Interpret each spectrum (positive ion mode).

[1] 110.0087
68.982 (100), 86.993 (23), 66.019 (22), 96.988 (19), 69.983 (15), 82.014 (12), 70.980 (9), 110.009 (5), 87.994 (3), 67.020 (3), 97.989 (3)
Likely magnesium adduct ion: MgC3H4NO2+. Elutes at 61 s.

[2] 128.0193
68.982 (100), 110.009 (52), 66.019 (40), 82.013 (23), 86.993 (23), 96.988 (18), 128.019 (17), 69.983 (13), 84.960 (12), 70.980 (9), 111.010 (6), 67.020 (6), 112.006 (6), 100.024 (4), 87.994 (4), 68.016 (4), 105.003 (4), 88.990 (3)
Likely magnesium adduct ion: MgC3H6NO3+. Elutes at 62 s.

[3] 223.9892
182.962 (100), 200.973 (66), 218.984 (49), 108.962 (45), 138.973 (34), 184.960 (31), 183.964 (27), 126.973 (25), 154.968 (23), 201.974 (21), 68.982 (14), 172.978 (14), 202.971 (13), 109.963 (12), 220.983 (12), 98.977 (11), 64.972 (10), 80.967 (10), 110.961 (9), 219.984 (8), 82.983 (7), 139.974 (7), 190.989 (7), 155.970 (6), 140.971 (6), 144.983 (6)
Reads as inorganic or metal-containing ion. Elutes at 62 s.

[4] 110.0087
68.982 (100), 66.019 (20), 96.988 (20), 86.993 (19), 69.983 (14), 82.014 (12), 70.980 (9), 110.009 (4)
Likely magnesium adduct ion: MgC3H4NO2+. Elutes at 63 s.

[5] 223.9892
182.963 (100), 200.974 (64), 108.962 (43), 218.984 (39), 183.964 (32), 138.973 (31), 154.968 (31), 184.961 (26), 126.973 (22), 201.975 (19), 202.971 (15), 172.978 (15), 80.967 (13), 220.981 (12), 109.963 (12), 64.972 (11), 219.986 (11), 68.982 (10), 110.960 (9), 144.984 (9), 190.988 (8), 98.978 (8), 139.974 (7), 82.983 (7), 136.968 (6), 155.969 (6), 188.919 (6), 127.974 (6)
Reads as inorganic or metal-containing ion. Elutes at 65 s.

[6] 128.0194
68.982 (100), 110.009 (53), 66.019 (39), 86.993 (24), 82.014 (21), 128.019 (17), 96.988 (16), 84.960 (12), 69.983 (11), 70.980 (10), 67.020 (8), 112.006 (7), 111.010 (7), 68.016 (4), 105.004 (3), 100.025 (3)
Likely magnesium adduct ion: MgC3H6NO3+. Elutes at 65 s.

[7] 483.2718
311.258 (100, C19H35O3+), 312.262 (18), 98.984 (12, H4O4P+), 155.010 (11, C3H8O5P+), 237.221 (5, C16H29O+), 81.070 (3)
A weak lead: LPG 16:1, C22H43O9P, [M+H]+. Elutes at 968 s.

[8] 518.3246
184.074 (100, C5H15NO4P+), 86.096 (13, C5H12N+), 125.000 (12, C2H6O4P+), 185.077 (5), 98.984 (3)
Ion C26H49NO7P+, likely [M+H]+ of C26H48NO7P; structure open. Class: Glycerophospholipids. Elutes at 983 s.

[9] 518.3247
184.074 (100, C5H15NO4P+), 125.000 (13, C2H6O4P+), 86.097 (11, C5H12N+), 185.076 (5)
Ion C26H49NO7P+, likely [M+H]+ of C26H48NO7P; structure open. Class: Glycerophospholipids. Elutes at 986 s.

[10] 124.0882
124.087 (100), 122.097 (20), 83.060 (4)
Tentative composition C6H10N3+. Elutes at 1084 s.

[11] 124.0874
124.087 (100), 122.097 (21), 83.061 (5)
Tentative composition C6H10N3+. Elutes at 1087 s.

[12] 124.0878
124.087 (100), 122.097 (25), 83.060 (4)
Tentative composition C6H10N3+. Elutes at 1089 s.

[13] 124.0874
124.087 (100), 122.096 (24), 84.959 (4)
Tentative composition C6H10N3+. This scan alone may not settle the call. Elutes at 1092 s.

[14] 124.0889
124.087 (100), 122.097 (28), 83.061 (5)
Tentative composition C6H10N3+. Elutes at 1094 s.

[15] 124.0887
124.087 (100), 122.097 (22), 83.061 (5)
Tentative composition C6H10N3+. Elutes at 1101 s.

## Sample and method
Sample origin: Pseudo-nitzschia multistriata
Instrument: Bruker Daltonics maXis series
Material: cell pellet endo-metabolites
Medium: artificial sea water
Title: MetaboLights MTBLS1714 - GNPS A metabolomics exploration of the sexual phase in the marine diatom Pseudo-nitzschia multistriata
